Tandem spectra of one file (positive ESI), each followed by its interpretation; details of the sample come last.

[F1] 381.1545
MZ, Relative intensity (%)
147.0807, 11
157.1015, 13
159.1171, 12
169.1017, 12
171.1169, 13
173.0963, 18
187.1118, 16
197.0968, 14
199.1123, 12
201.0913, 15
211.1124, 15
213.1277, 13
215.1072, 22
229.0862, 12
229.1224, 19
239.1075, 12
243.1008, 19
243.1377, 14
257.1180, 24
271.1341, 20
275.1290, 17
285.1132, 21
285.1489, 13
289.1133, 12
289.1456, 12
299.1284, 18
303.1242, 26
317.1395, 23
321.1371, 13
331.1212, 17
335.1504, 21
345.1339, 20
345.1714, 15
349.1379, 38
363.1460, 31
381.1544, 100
C19H25O8+; most likely C19H24O8 as [M+H]+. No structure assigned. (p = 0.93). tR 5.4 min.
Annotated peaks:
- 147.0807 = C10H11O+
- 157.1015 = C12H13+
- 159.1171 = C12H15+
- 169.1017 = C13H13+
- 171.1169 = C13H15+
- 173.0963 = C12H13O+
- 187.1118 = C13H15O+
- 197.0968 = C14H13O+
- 199.1123 = C14H15O+
- 201.0913 = C13H13O2+
- 211.1124 = C15H15O+
- 213.1277 = C15H17O+
- 215.1072 = C14H15O2+
- 229.0862 = C14H13O3+
- 229.1224 = C15H17O2+
- 239.1075 = C16H15O2+
- 243.1377 = C16H19O2+
- 257.1180 = C16H17O3+
- 271.1341 = C17H19O3+
- 275.1290 = C16H19O4+
- 285.1132 = C17H17O4+
- 285.1489 = C18H21O3+
- 299.1284 = C18H19O4+
- 317.1395 = C18H21O5+
- 335.1504 = C18H23O6+
- 345.1339 = C19H21O6+
- 381.1544 = C19H25O8+ precursor

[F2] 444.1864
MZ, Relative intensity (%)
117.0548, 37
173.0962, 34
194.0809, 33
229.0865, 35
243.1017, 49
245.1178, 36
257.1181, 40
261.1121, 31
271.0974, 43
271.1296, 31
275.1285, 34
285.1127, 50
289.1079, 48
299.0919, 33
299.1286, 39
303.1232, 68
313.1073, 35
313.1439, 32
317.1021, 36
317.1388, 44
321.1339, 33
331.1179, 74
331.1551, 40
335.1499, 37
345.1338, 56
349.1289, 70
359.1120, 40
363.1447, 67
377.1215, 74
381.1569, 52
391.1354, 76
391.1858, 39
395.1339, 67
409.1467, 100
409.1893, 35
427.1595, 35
Ion formula C20H30NO10+; adduct and structure open. (p = 1.00). tR 5.4 min.
Annotated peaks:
- 117.0548 = C5H9O3+
- 173.0962 = C12H13O+
- 194.0809 = C10H12NO3+
- 229.0865 = C14H13O3+
- 243.1017 = C15H15O3+
- 245.1178 = C15H17O3+
- 261.1121 = C15H17O4+
- 275.1285 = C16H19O4+
- 285.1127 = C17H17O4+
- 299.0919 = C17H15O5+
- 299.1286 = C18H19O4+
- 303.1232 = C17H19O5+
- 313.1073 = C18H17O5+
- 313.1439 = C19H21O4+
- 317.1021 = C17H17O6+
- 317.1388 = C18H21O5+
- 321.1339 = C17H21O6+
- 331.1179 = C18H19O6+
- 331.1551 = C19H23O5+
- 335.1499 = C18H23O6+
- 345.1338 = C19H21O6+
- 349.1289 = C18H21O7+
- 359.1120 = C19H19O7+
- 363.1447 = C19H23O7+
- 395.1339 = C19H23O9+
- 427.1595 = C20H27O10+

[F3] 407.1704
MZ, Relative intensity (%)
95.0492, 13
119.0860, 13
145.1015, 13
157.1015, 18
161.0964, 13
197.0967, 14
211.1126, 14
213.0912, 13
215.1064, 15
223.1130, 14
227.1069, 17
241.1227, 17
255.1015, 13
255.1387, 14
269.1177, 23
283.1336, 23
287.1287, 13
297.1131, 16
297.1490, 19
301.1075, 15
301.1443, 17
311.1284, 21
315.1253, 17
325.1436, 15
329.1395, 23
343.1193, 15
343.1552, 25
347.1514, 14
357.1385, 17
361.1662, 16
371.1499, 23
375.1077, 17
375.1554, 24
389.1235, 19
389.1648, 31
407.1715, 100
C21H27O8+; most likely C21H26O8 as [M+H]+. No structure assigned. (p = 0.78). tR 5.4 min.
Candidates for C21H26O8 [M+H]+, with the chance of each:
- 0.29 Ailantinol A, COC(=O)C(C)C1CC(=O)OC2CC3C(C)=CC(=O)C(O)C3(C)C3C(=O)OCC213
- 0.05 COC(=O)CC1C(C)C(=O)OC2CC3C(C)=CC(=O)C(O)C3(C)C3C(=O)OCC213
- 0.66 other
Annotated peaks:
- 95.0492 = C6H7O+
- 119.0860 = C9H11+
- 145.1015 = C11H13+
- 157.1015 = C12H13+
- 161.0964 = C11H13O+
- 197.0967 = C14H13O+
- 211.1126 = C15H15O+
- 213.0912 = C14H13O2+
- 215.1064 = C14H15O2+
- 223.1130 = C16H15O+
- 227.1069 = C15H15O2+
- 241.1227 = C16H17O2+
- 255.1015 = C16H15O3+
- 255.1387 = C17H19O2+
- 269.1177 = C17H17O3+
- 283.1336 = C18H19O3+
- 287.1287 = C17H19O4+
- 297.1131 = C18H17O4+
- 297.1490 = C19H21O3+
- 301.1075 = C17H17O5+
- 301.1443 = C18H21O4+
- 311.1284 = C19H19O4+
- 325.1436 = C20H21O4+
- 329.1395 = C19H21O5+
- 343.1552 = C20H23O5+
- 361.1662 = C20H25O6+
- 371.1499 = C21H23O6+
- 407.1715 = C21H27O8+ precursor

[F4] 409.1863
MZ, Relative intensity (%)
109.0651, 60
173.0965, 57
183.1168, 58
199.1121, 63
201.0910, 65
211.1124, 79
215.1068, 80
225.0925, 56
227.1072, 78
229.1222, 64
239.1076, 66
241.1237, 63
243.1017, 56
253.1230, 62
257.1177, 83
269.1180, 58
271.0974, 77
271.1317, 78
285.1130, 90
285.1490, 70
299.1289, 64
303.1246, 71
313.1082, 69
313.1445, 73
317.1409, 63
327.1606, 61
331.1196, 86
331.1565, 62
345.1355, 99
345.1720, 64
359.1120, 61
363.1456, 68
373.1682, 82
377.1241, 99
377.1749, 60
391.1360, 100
C21H29O8+; most likely C21H28O8 as [M+H]+. No structure assigned. (p = 0.92). tR 5.4 min.
Annotated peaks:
- 109.0651 = C7H9O+
- 173.0965 = C12H13O+
- 183.1168 = C14H15+
- 199.1121 = C14H15O+
- 201.0910 = C13H13O2+
- 211.1124 = C15H15O+
- 215.1068 = C14H15O2+
- 227.1072 = C15H15O2+
- 229.1222 = C15H17O2+
- 241.1237 = C16H17O2+
- 243.1017 = C15H15O3+
- 257.1177 = C16H17O3+
- 285.1490 = C18H21O3+
- 299.1289 = C18H19O4+
- 313.1082 = C18H17O5+
- 313.1445 = C19H21O4+
- 327.1606 = C20H23O4+

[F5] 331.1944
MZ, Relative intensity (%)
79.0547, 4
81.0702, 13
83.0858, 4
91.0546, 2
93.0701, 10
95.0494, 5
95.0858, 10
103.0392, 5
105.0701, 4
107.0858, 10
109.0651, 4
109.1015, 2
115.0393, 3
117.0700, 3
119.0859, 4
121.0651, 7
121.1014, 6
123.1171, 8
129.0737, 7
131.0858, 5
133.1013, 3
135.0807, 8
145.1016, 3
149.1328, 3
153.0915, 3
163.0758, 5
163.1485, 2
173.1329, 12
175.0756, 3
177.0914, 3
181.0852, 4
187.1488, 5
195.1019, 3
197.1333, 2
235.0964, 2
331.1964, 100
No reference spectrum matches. Candidate ion formulas, none certain: C17H31O4S+, score 0.51. If right, neutral C17H30O4S, [M+H]+. Under C17H31O4S+: fragments: 197.1333 C15H17+, 195.1019 C11H15O3+, 187.1488 C14H19+, 181.0852 C10H13O3+, 177.0914 C11H13O2+, 175.0756 C11H11O2+, 173.1329 C13H17+, 163.1485 C12H19+, 163.0758 C10H11O2+, 153.0915 C9H13O2+, 149.1328 C11H17+, 145.1016 C11H13+, 135.0807 C9H11O+, 133.1013 C10H13+, 131.0858 C10H11+, 129.0737 C7H13S+, 123.1171 C9H15+, 121.1014 C9H13+, 121.0651 C8H9O+, 119.0859 C9H11+, 117.0700 C9H9+, 115.0393 C5H7O3+, 109.1015 C8H13+, 109.0651 C7H9O+, 107.0858 C8H11+, 105.0701 C8H9+, 103.0392 C4H7O3+, 95.0858 C7H11+, 95.0494 C6H7O+, 93.0701 C7H9+, 91.0546 C7H7+, 83.0858 C6H11+, 81.0702 C6H9+, 79.0547 C6H7+. tR 5.4 min.

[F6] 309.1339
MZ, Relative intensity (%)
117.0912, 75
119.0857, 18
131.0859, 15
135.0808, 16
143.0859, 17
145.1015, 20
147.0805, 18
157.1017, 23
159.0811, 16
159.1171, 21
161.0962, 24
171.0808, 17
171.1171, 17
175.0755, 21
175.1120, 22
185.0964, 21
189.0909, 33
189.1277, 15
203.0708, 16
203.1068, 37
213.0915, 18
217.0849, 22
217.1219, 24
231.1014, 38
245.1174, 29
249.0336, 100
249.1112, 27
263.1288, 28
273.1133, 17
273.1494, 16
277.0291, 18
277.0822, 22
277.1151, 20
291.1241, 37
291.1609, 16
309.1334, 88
C16H21O6+; most likely C16H20O6 as [M+H]+. No structure assigned. (p = 0.87). tR 5.5 min.
Annotated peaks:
- 117.0912 = C6H13O2+
- 119.0857 = C9H11+
- 131.0859 = C10H11+
- 135.0808 = C9H11O+
- 143.0859 = C11H11+
- 145.1015 = C11H13+
- 147.0805 = C10H11O+
- 157.1017 = C12H13+
- 159.0811 = C11H11O+
- 159.1171 = C12H15+
- 161.0962 = C11H13O+
- 171.0808 = C12H11O+
- 171.1171 = C13H15+
- 175.0755 = C11H11O2+
- 175.1120 = C12H15O+
- 185.0964 = C13H13O+
- 189.0909 = C12H13O2+
- 189.1277 = C13H17O+
- 203.0708 = C12H11O3+
- 203.1068 = C13H15O2+
- 213.0915 = C14H13O2+
- 217.1219 = C14H17O2+
- 231.1014 = C14H15O3+
- 245.1174 = C15H17O3+
- 263.1288 = C15H19O4+
- 273.1133 = C16H17O4+
- 291.1241 = C16H19O5+
- 309.1334 = C16H21O6+ precursor

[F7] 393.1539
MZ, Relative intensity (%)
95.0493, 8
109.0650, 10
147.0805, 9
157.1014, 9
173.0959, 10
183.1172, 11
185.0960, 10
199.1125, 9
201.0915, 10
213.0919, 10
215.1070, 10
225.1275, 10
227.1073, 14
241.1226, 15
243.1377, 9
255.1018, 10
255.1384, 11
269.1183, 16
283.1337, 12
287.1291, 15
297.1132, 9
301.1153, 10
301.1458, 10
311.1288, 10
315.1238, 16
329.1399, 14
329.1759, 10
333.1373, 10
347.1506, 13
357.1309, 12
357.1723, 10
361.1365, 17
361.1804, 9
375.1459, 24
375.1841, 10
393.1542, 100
C20H25O8+; most likely C20H24O8 as [M+H]+. No structure assigned. (p = 0.89). tR 5.5 min.
Annotated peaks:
- 95.0493 = C6H7O+
- 109.0650 = C7H9O+
- 147.0805 = C10H11O+
- 157.1014 = C12H13+
- 173.0959 = C12H13O+
- 183.1172 = C14H15+
- 185.0960 = C13H13O+
- 199.1125 = C14H15O+
- 201.0915 = C13H13O2+
- 213.0919 = C14H13O2+
- 215.1070 = C14H15O2+
- 225.1275 = C16H17O+
- 227.1073 = C15H15O2+
- 241.1226 = C16H17O2+
- 243.1377 = C16H19O2+
- 255.1018 = C16H15O3+
- 255.1384 = C17H19O2+
- 269.1183 = C17H17O3+
- 283.1337 = C18H19O3+
- 287.1291 = C17H19O4+
- 297.1132 = C18H17O4+
- 311.1288 = C19H19O4+
- 315.1238 = C18H19O5+
- 329.1399 = C19H21O5+
- 393.1542 = C20H25O8+ precursor

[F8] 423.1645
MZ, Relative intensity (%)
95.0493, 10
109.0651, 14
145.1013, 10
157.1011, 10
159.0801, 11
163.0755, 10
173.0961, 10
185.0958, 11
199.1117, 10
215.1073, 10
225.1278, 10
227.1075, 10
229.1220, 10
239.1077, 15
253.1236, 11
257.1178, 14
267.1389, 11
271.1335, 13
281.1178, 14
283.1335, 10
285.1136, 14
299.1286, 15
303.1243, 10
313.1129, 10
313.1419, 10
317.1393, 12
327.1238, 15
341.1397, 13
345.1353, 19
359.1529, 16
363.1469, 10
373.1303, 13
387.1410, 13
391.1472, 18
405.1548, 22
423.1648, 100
Tentative composition C21H27O9+. (p = 0.71). tR 5.5 min.
Annotated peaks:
- 95.0493 = C6H7O+
- 109.0651 = C7H9O+
- 145.1013 = C11H13+
- 157.1011 = C12H13+
- 159.0801 = C11H11O+
- 163.0755 = C10H11O2+
- 173.0961 = C12H13O+
- 185.0958 = C13H13O+
- 199.1117 = C14H15O+
- 215.1073 = C14H15O2+
- 225.1278 = C16H17O+
- 227.1075 = C15H15O2+
- 229.1220 = C15H17O2+
- 239.1077 = C16H15O2+
- 253.1236 = C17H17O2+
- 257.1178 = C16H17O3+
- 267.1389 = C18H19O2+
- 271.1335 = C17H19O3+
- 281.1178 = C18H17O3+
- 283.1335 = C18H19O3+
- 285.1136 = C17H17O4+
- 299.1286 = C18H19O4+
- 317.1393 = C18H21O5+
- 327.1238 = C19H19O5+
- 341.1397 = C20H21O5+
- 405.1548 = C21H25O8+
- 423.1648 = C21H27O9+ precursor

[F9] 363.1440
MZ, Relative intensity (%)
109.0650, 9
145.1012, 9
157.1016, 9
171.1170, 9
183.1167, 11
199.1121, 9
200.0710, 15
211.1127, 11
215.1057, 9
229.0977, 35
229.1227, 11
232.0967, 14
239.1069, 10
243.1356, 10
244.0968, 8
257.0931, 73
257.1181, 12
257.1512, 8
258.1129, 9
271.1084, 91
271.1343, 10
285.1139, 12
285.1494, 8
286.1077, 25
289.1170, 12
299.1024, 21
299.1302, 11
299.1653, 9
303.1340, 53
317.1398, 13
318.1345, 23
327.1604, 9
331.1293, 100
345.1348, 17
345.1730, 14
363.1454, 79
Ion formula C19H23O7+; adduct and structure open. A better scan would help confirm this. Some main peaks are unassigned, so the spectrum may be mixed. tR 5.5 min.

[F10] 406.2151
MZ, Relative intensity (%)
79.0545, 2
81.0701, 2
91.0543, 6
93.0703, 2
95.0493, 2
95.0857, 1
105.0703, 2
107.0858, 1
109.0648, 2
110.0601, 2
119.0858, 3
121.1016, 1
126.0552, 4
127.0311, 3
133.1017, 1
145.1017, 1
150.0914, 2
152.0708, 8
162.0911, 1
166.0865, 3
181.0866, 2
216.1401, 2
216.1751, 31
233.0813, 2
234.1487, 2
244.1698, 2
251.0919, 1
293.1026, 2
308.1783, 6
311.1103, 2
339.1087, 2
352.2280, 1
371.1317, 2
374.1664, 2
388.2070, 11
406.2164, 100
Tentatively halichlorine, CC1C=CC(O)C=C(Cl)CCOC(=O)C2=CCC3CCCC4(CCCC14)N3C2 or a related isomer (C23H32ClNO3, [M+H]+). (p = 0.51). tR 5.6 min.
Candidates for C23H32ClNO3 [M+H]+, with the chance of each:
- 0.27 halichlorine, CC1C=CC(O)C=C(Cl)CCOC(=O)C2=CCC3CCCC4(CCCC14)N3C2
- 0.73 other
Annotated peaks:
- 79.0545 = C6H7+
- 81.0701 = C6H9+
- 91.0543 = C7H7+
- 93.0703 = C7H9+
- 95.0493 = C6H7O+
- 95.0857 = C7H11+
- 105.0703 = C8H9+
- 107.0858 = C8H11+
- 109.0648 = C7H9O+
- 110.0601 = C6H8NO+
- 119.0858 = C9H11+
- 121.1016 = C9H13+
- 126.0552 = C6H8NO2+
- 127.0311 = C7H8Cl+
- 133.1017 = C10H13+
- 145.1017 = C11H13+
- 150.0914 = C9H12NO+
- 152.0708 = C8H10NO2+
- 162.0911 = C10H12NO+
- 166.0865 = C9H12NO2+
- 181.0866 = C10H13O3+
- 216.1751 = C15H22N+
- 234.1487 = C14H20NO2+
- 244.1698 = C16H22NO+
- 308.1783 = C18H27ClNO+
- 352.2280 = C23H30NO2+
- 406.2164 = C23H33ClNO3+ precursor

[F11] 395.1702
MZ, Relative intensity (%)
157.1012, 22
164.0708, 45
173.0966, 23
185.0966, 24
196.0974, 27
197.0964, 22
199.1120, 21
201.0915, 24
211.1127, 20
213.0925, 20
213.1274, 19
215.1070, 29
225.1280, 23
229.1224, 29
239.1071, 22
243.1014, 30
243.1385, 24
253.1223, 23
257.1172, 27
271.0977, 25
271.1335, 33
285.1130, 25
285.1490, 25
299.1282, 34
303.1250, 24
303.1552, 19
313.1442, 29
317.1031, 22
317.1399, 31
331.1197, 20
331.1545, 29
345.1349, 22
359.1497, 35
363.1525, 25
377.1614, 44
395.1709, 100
C20H27O8+; most likely C20H26O8 as [M+H]+. No structure assigned. (p = 0.96). tR 5.6 min.
Annotated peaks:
- 157.1012 = C12H13+
- 173.0966 = C12H13O+
- 185.0966 = C13H13O+
- 197.0964 = C14H13O+
- 199.1120 = C14H15O+
- 201.0915 = C13H13O2+
- 211.1127 = C15H15O+
- 213.1274 = C15H17O+
- 215.1070 = C14H15O2+
- 225.1280 = C16H17O+
- 229.1224 = C15H17O2+
- 243.1014 = C15H15O3+
- 243.1385 = C16H19O2+
- 253.1223 = C17H17O2+
- 257.1172 = C16H17O3+
- 271.1335 = C17H19O3+
- 285.1130 = C17H17O4+
- 285.1490 = C18H21O3+
- 299.1282 = C18H19O4+
- 313.1442 = C19H21O4+
- 317.1031 = C17H17O6+
- 317.1399 = C18H21O5+
- 331.1545 = C19H23O5+
- 345.1349 = C19H21O6+
- 359.1497 = C20H23O6+
- 395.1709 = C20H27O8+ precursor

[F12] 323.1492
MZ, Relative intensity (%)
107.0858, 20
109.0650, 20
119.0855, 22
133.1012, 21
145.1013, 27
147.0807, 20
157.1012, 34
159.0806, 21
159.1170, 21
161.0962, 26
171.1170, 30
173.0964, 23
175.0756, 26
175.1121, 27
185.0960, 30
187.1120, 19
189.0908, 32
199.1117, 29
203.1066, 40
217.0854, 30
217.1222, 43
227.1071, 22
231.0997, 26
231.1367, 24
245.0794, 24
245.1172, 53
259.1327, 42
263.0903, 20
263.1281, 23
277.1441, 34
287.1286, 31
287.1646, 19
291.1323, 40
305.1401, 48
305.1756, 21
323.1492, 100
C17H23O6+; most likely C17H22O6 as [M+H]+. No structure assigned. (p = 0.86). tR 5.6 min.
Annotated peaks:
- 107.0858 = C8H11+
- 109.0650 = C7H9O+
- 119.0855 = C9H11+
- 133.1012 = C10H13+
- 145.1013 = C11H13+
- 147.0807 = C10H11O+
- 157.1012 = C12H13+
- 159.0806 = C11H11O+
- 159.1170 = C12H15+
- 161.0962 = C11H13O+
- 171.1170 = C13H15+
- 173.0964 = C12H13O+
- 175.0756 = C11H11O2+
- 175.1121 = C12H15O+
- 185.0960 = C13H13O+
- 187.1120 = C13H15O+
- 189.0908 = C12H13O2+
- 199.1117 = C14H15O+
- 203.1066 = C13H15O2+
- 217.0854 = C13H13O3+
- 217.1222 = C14H17O2+
- 227.1071 = C15H15O2+
- 245.1172 = C15H17O3+
- 259.1327 = C16H19O3+
- 263.1281 = C15H19O4+
- 277.1441 = C16H21O4+
- 287.1286 = C17H19O4+
- 323.1492 = C17H23O6+ precursor

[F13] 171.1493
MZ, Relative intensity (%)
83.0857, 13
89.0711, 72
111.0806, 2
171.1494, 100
C9H19N2O+; most likely C9H18N2O as [M+H]+. No structure assigned. (p = 0.89). tR 5.6 min.
Candidates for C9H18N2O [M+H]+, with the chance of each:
- 0.21 3-Cyclohexyl-1,1-dimethylurea, CN(C)C(=O)NC1CCCCC1
- 0.05 1-Cyclohexyl-3-ethylurea, CCNC(=O)NC1CCCCC1
- 0.74 other
Annotated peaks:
- 83.0857 = C6H11+
- 89.0711 = C3H9N2O+
- 171.1494 = C9H19N2O+ precursor

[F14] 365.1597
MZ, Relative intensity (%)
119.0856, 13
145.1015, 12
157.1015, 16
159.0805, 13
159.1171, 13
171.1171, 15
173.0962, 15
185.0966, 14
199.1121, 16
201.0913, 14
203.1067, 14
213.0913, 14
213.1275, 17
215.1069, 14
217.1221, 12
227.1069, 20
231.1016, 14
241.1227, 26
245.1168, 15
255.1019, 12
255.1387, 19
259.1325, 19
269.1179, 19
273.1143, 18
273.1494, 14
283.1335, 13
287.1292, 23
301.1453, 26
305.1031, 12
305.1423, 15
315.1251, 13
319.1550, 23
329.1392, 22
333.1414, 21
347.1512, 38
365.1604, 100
C19H25O7+; most likely C19H24O7 as [M+H]+. No structure assigned. (p = 0.96). tR 5.7 min.
Annotated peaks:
- 119.0856 = C9H11+
- 145.1015 = C11H13+
- 157.1015 = C12H13+
- 159.0805 = C11H11O+
- 159.1171 = C12H15+
- 171.1171 = C13H15+
- 173.0962 = C12H13O+
- 185.0966 = C13H13O+
- 199.1121 = C14H15O+
- 201.0913 = C13H13O2+
- 203.1067 = C13H15O2+
- 213.0913 = C14H13O2+
- 213.1275 = C15H17O+
- 215.1069 = C14H15O2+
- 217.1221 = C14H17O2+
- 227.1069 = C15H15O2+
- 231.1016 = C14H15O3+
- 241.1227 = C16H17O2+
- 245.1168 = C15H17O3+
- 255.1019 = C16H15O3+
- 255.1387 = C17H19O2+
- 259.1325 = C16H19O3+
- 269.1179 = C17H17O3+
- 273.1494 = C17H21O3+
- 283.1335 = C18H19O3+
- 305.1031 = C16H17O6+
- 319.1550 = C18H23O5+
- 329.1392 = C19H21O5+
- 365.1604 = C19H25O7+ precursor

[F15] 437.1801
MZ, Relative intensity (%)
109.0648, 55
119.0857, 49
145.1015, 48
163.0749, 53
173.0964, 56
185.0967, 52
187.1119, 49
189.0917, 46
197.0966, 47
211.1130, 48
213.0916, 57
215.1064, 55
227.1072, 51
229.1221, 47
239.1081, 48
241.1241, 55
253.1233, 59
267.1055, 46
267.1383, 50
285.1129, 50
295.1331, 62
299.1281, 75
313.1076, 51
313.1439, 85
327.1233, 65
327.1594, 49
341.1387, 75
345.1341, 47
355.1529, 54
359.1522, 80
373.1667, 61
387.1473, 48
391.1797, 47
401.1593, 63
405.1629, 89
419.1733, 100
C22H29O9+; most likely C22H28O9 as [M+H]+. No structure assigned. (p = 0.91). tR 5.7 min.
Annotated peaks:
- 109.0648 = C7H9O+
- 119.0857 = C9H11+
- 145.1015 = C11H13+
- 163.0749 = C10H11O2+
- 173.0964 = C12H13O+
- 185.0967 = C13H13O+
- 187.1119 = C13H15O+
- 189.0917 = C12H13O2+
- 197.0966 = C14H13O+
- 211.1130 = C15H15O+
- 213.0916 = C14H13O2+
- 215.1064 = C14H15O2+
- 227.1072 = C15H15O2+
- 229.1221 = C15H17O2+
- 253.1233 = C17H17O2+
- 267.1383 = C18H19O2+
- 285.1129 = C17H17O4+
- 295.1331 = C19H19O3+
- 299.1281 = C18H19O4+
- 313.1439 = C19H21O4+
- 327.1233 = C19H19O5+
- 327.1594 = C20H23O4+
- 341.1387 = C20H21O5+
- 345.1341 = C19H21O6+
- 401.1593 = C22H25O7+

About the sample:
Source given for the study: environmental samples
Instrument: Q Exactive
Preparation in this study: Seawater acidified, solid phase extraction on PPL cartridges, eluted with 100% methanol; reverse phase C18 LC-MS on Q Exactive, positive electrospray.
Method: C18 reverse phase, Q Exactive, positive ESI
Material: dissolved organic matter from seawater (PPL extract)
Extract: solid phase extraction (PPL), methanol
Dataset: Lab ETNP 2017 and 2018
